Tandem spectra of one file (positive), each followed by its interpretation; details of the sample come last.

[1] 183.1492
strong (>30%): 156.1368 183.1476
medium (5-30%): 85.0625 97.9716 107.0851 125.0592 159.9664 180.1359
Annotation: Composition C10H19N2O+; not identified further. A better scan would help confirm this. Retention time: 2.8 min.

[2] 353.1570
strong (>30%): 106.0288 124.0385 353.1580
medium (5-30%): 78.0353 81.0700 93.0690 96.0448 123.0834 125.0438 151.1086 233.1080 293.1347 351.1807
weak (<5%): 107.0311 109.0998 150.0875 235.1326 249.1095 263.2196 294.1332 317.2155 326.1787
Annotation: Ion formula probably C16H26NaO7+. A better scan would help confirm this. Retention time: 2.8 min.

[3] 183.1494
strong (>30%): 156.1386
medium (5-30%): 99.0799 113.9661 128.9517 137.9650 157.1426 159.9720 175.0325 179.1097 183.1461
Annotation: Likely formula C10H18N2O ([M+H]+, ion C10H19N2O+). A better scan would help confirm this. Estimated probability 0.91. Retention time: 2.9 min.
Peak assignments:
- 99.0799: C6H11O+ (loss of C4H8N2)
- 156.1386: C9H18NO+ (loss of HCN)

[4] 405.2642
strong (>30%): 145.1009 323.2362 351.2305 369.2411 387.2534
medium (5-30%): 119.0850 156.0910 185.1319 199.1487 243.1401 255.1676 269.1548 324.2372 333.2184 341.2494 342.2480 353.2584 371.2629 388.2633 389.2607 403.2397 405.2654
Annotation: Likely formula C24H36O5 ([M+H]+, ion C24H37O5+). Estimated probability 0.74. Retention time: 2.9 min.
Peak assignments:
- 119.0850: C9H11+
- 145.1009: C11H13+
- 185.1319: C14H17+
- 199.1487: C15H19+
- 323.2362: C23H31O+ (loss of CH6O4)
- 351.2305: C24H31O2+ (loss of 3 H2O)
- 369.2411: C24H33O3+ (loss of 2 H2O)
- 387.2534: C24H35O4+ (loss of H2O)
- 405.2654: C24H37O5+ precursor
Possible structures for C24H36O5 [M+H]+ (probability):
- 2beta,3beta-Dihydroxy-6-oxo-5alpha-chol-7-en-24-oic acid, CC(CCC(=O)O)C1CCC2C3=CC(=O)C4CC(O)C(O)CC4(C)C3CCC21C 0.05
- 7beta-hydroxy-3,12-dioxo-5beta-cholan-24-oate, CC(CCC(=O)O)C1CCC2C3C(O)CC4CC(=O)CCC4(C)C3CC(=O)C12C 0.05
- 3alpha-Hydroxy-1,7-dioxo-5beta-cholan-24-oic Acid, CC(CCC(=O)O)C1CCC2C3C(=O)CC4CC(O)CC(=O)C4(C)C3CCC12C 0.03
- something else 0.87

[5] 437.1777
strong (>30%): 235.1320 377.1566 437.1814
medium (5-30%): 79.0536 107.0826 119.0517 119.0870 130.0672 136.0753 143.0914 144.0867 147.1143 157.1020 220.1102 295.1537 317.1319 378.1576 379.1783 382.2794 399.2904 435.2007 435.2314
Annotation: Mass differences fit C2H4O2 to 377.1566. Fragments with one fitting formula: 79.0536 C6H7+. Retention time: 2.9 min.

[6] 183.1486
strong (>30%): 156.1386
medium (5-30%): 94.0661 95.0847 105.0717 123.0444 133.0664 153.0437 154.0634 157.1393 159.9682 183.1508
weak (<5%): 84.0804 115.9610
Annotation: Likely formula C10H18N2O ([M+H]+, ion C10H19N2O+). A better scan would help confirm this. Estimated probability 0.91. Retention time: 2.9 min.
Peak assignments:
- 84.0804: C5H10N+ (loss of C5H9NO)
- 95.0847: C7H11+ (loss of C3H8N2O)
- 156.1386: C9H18NO+ (loss of HCN)
- 183.1508: C10H19N2O+ precursor

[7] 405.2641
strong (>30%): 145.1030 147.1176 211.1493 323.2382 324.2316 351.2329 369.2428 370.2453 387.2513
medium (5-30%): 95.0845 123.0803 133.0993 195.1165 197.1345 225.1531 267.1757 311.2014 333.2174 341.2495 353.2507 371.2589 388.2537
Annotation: Composition C24H37O5+; not identified further. Retention time: 2.9 min.

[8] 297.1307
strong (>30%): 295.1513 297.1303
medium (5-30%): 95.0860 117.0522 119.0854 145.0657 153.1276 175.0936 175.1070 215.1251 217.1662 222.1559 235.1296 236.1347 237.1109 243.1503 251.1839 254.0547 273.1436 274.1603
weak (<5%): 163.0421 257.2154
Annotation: Ion formula probably C13H22NaO6+. Retention time: 2.9 min.

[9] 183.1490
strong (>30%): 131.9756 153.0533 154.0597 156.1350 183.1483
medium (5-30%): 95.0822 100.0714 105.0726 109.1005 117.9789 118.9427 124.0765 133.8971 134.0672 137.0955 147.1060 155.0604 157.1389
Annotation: Composition C10H19N2O+; not identified further. A better scan would help confirm this. Retention time: 2.9 min.

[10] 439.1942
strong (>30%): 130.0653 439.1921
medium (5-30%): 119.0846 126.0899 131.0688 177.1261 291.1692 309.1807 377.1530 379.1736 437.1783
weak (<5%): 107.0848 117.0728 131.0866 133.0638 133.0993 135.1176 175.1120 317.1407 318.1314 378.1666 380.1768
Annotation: Ion formula probably C20H32NaO9+. A better scan would help confirm this. Retention time: 2.9 min.

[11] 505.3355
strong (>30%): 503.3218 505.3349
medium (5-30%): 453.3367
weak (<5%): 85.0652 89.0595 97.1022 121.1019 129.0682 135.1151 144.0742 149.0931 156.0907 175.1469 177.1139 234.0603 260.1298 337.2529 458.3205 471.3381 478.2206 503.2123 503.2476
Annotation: Ion formula probably C24H50NaO9+. Another ion of the same compound would help confirm this. Retention time: 2.9 min.

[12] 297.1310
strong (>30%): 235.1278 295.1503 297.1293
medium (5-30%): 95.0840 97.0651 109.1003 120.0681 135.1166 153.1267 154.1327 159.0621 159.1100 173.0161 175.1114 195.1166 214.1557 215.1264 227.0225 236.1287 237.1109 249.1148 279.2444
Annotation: Composition C13H22NaO6+; not identified further. A better scan would help confirm this. Some main peaks are unassigned, so the spectrum may be mixed. Retention time: 2.9 min.

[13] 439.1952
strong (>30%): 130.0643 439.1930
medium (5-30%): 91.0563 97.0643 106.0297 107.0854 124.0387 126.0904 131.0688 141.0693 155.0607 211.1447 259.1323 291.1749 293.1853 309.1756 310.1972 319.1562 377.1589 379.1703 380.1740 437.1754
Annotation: Ion formula probably C20H32NaO9+. A better scan would help confirm this. Retention time: 2.9 min.

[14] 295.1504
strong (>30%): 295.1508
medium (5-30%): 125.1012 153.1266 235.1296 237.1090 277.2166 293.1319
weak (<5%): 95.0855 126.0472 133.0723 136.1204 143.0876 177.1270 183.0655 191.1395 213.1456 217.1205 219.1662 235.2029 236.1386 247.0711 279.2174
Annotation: Ion formula probably C14H24NaO5+. A better scan would help confirm this. Estimated probability 0.87. Retention time: 2.9 min.
Peak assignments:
- 95.0855: C7H11+
- 126.0472: C10H6+•
- 153.1266: C10H17O+
- 177.1270: C12H17O+
- 183.0655: C9H11O4+
- 213.1456: C10H22NaO3+ (loss of C4H2O2)
- 217.1205: C12H18NaO2+ (loss of C2H6O3)
- 235.1296: C12H20NaO3+ (loss of C2H4O2)
- 237.1090: C11H18NaO4+ (loss of C3H6O)
- 295.1508: C14H24NaO5+ precursor

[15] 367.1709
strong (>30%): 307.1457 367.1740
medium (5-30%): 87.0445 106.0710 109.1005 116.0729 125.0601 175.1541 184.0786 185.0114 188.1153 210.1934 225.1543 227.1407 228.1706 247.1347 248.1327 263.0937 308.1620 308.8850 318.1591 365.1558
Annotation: Ion formula probably C17H28NaO7+. A better scan would help confirm this. Retention time: 2.9 min.

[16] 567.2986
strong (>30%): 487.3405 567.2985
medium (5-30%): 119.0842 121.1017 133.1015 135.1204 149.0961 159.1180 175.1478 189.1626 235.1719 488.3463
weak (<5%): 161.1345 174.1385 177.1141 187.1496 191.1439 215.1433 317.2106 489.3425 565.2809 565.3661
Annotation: Ion formula probably C30H47O8S+. Estimated probability 0.82. Retention time: 3.0 min.
Peak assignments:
- 121.1017: C9H13+
- 133.1015: C10H13+
- 149.0961: C10H13O+
- 175.1478: C13H19+
- 191.1439: C13H19O+
- 215.1433: C15H19O+
- 235.1719: C12H27O2S+
- 317.2106: C20H29O3+
- 487.3405: C30H47O5+ (loss of SO3)
- 567.2985: C30H47O8S+ precursor
Possible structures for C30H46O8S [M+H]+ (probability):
- CC1(C(=O)O)CC(O)C2(C)CCC3(C)C(=CC(=O)C4C5(C)CCC(OS(=O)(=O)O)C(C)(C)C5CCC43C)C2C1 0.14
- CC1(C(=O)O)CCC2(C)C(O)CC3(C)C(=CC(=O)C4C5(C)CCC(OS(=O)(=O)O)C(C)(C)C5CCC43C)C2C1 0.11
- something else 0.75

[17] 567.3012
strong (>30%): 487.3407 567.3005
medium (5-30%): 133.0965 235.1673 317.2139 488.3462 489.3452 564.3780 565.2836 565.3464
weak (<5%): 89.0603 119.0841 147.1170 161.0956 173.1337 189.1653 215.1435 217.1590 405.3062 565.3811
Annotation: Ion formula probably C30H47O8S+. A better scan would help confirm this. Estimated probability 0.80. Retention time: 3.0 min.
Peak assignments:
- 317.2139: C17H33O3S+
- 487.3407: C30H47O5+ (loss of SO3)
- 567.3005: C30H47O8S+ precursor
Possible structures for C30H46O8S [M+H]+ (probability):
- CC1(C(=O)O)CC(O)C2(C)CCC3(C)C(=CC(=O)C4C5(C)CCC(OS(=O)(=O)O)C(C)(C)C5CCC43C)C2C1 0.10
- CC1(C(=O)O)CCC2(C)C(O)CC3(C)C(=CC(=O)C4C5(C)CCC(OS(=O)(=O)O)C(C)(C)C5CCC43C)C2C1 0.08
- something else 0.82

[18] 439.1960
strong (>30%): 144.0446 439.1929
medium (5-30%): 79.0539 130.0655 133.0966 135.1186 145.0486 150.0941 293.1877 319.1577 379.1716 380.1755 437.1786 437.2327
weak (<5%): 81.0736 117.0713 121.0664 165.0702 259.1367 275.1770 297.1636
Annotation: Ion formula probably C20H32NaO9+. A better scan would help confirm this. Some main peaks are unassigned, so the spectrum may be mixed. Retention time: 3.0 min.

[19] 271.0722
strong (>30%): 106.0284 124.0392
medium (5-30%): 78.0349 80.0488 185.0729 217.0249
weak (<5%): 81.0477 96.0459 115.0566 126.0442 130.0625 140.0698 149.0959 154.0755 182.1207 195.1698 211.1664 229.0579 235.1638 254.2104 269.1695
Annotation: Fragments with one fitting formula: 124.0392 C6H6NO2+, 80.0488 C5H6N+. Retention time: 3.1 min.

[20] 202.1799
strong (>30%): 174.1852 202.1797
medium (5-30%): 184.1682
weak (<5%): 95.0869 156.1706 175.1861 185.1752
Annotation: Likely formula C11H23NO2 ([M+H]+, ion C11H24NO2+). A better scan would help confirm this. Estimated probability 0.82. Retention time: 3.1 min.
Peak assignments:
- 174.1852: C10H24NO+ (loss of CO)
- 202.1797: C11H24NO2+ precursor

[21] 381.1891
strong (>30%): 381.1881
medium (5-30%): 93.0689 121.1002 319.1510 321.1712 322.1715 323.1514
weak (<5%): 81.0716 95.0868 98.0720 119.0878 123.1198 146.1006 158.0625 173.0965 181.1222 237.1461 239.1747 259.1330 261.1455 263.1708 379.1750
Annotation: Composition C18H30NaO7+; not identified further. A better scan would help confirm this. Retention time: 3.1 min.

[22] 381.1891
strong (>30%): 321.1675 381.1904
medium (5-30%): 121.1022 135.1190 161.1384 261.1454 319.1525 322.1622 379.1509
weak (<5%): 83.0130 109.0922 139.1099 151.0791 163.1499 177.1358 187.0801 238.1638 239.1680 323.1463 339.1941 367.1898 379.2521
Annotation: Likely formula C18H30O7 ([M+Na]+, ion C18H30NaO7+). A better scan would help confirm this. Estimated probability 0.92. Retention time: 3.1 min.
Peak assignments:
- 83.0130: C4H3O2+
- 139.1099: C7H16NaO+
- 261.1454: C14H22NaO3+
- 321.1675: C16H26NaO5+ (loss of C2H4O2)
- 323.1463: C15H24NaO6+ (loss of C3H6O)
- 381.1904: C18H30NaO7+ precursor
Possible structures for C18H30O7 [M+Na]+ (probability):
- 2-[6-(2,4-diacetyloxybutyl)-3-methyloxan-2-yl]ethyl acetate, CC(=O)OCCC(CC1CCC(C)C(CCOC(C)=O)O1)OC(C)=O 0.14
- something else 0.86

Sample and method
Source: Homo sapiens
Mass spectrometer: maXis
This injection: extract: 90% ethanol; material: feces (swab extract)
Study: AMG 500 09202016
Keywords: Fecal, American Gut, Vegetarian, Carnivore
